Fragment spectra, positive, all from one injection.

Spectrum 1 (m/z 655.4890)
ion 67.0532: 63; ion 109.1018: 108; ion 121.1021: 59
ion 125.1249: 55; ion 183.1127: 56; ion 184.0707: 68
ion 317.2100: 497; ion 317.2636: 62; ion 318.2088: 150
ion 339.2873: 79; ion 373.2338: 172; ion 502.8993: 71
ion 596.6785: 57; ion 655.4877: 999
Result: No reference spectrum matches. No formula scored well. Fragments with one fitting formula: 121.1021 C9H13+, 109.1018 C8H13+. tR 763 s.

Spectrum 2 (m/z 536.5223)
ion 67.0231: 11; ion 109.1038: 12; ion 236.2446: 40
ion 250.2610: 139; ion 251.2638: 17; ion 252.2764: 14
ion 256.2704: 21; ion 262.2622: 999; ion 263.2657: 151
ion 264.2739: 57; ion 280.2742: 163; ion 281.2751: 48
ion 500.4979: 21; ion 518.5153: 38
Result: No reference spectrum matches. Candidate ion formulas, none certain: C38H66N+ (26% of fragment height). tR 746 s.

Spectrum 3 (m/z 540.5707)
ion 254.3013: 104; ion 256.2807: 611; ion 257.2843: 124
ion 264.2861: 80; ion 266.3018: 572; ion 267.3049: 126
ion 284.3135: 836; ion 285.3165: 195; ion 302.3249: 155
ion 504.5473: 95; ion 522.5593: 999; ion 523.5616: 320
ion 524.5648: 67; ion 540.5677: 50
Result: Tentative composition C35H74NO2+. Some main peaks are unassigned, so the spectrum may be mixed. tR 779 s.

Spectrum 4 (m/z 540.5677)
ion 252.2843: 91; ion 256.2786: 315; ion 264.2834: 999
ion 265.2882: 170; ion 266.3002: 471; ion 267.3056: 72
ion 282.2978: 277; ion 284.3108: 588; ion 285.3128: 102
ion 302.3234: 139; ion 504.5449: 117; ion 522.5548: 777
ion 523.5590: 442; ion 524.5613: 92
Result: Tentative composition C35H74NO2+. tR 776 s.

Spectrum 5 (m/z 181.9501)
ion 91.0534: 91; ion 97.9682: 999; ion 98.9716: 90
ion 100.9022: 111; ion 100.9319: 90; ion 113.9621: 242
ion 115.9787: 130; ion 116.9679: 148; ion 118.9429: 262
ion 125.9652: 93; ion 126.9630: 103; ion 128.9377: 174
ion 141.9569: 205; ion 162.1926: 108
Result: Likely inorganic or metal-containing ion. This scan alone may not settle the call. tR 1006 s.

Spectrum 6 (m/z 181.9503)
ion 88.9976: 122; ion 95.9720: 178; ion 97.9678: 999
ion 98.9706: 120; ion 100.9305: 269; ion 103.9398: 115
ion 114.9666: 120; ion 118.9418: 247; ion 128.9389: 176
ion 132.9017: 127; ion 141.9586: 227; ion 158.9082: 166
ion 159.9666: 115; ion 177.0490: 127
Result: Likely inorganic or metal-containing ion. This scan alone may not settle the call. tR 1009 s.

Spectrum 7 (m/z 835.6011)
ion 104.1066: 22; ion 146.9828: 93 C4H4O4P+; ion 184.0737: 999
ion 185.0762: 79; ion 575.5028: 276; ion 576.5080: 107
ion 577.5178: 55; ion 629.5452: 32; ion 651.5341: 54
ion 652.5367: 32; ion 653.5463: 27; ion 775.5228: 44 C45H76O8P+
ion 776.5300: 36; ion 835.6006: 32
Result: Tentative composition C47H84N2O8P+. tR 704 s.

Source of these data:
Organism or sample type: Homo sapiens
Mass spectrometer: maXis
Method: organic extract, maXis
Material: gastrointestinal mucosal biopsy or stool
Project: Human dataset
Tags: Human, Gastrointestinal tract
MassIVE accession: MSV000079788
